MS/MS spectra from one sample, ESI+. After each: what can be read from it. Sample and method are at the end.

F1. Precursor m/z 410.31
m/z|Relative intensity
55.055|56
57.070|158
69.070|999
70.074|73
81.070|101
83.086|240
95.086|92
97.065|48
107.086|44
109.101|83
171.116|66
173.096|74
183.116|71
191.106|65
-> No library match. No confident formula. Low-mass fragments fit 83.086 C6H11+, 69.070 C5H9+, 57.070 C4H9+, 55.055 C4H7+. Eluted at 7.8 min.

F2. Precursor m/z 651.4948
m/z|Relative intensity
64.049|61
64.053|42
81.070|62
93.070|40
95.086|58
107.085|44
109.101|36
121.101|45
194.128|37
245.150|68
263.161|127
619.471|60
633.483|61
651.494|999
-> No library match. No confident formula. Eluted at 7.8 min.

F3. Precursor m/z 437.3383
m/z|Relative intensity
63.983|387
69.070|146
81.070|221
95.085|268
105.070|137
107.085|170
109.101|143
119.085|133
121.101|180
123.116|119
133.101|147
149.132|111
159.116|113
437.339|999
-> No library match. No confident formula. Low-mass fragments fit 69.070 C5H9+. Eluted at 7.9 min.

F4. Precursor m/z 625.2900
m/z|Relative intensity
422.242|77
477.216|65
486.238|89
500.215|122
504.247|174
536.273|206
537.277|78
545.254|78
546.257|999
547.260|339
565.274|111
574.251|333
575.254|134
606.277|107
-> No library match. No confident formula. Eluted at 7.9 min.

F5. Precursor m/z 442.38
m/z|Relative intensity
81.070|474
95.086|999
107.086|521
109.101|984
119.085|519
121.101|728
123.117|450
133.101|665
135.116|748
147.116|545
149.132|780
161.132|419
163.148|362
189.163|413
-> C30H49O2+; most likely C30H48O2 as [M+H]+. No structure assigned. The selected precursor is its M+1 isotope peak. Estimated probability 0.79. Eluted at 7.9 min.

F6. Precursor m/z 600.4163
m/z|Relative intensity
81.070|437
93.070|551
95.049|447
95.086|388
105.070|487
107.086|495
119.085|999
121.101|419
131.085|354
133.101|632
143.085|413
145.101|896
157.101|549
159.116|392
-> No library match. No confident formula. Eluted at 7.8 min.

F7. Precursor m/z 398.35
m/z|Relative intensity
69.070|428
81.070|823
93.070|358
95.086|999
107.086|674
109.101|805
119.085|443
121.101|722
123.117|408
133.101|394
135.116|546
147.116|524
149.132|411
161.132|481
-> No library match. No confident formula. Low-mass fragments fit 69.070 C5H9+. Eluted at 7.8 min.

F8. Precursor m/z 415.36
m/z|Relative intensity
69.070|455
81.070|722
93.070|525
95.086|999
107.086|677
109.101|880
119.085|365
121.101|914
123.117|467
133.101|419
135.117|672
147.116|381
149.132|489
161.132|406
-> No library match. No confident formula. Low-mass fragments fit 69.070 C5H9+. Eluted at 7.8 min.

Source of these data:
Source: Euphorbiaceae
Acquired on: Q-Exactive Plus
Study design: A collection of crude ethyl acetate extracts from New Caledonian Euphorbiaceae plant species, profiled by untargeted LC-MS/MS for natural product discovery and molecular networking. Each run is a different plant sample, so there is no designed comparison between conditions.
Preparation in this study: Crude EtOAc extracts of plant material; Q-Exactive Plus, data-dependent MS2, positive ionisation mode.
Material: plant crude extract
Method: Q-Exactive Plus, ddMS2, positive mode
Setting: New Caledonia
Extract: ethyl acetate
Dataset: New Caledonian Euphorbiaceae part1
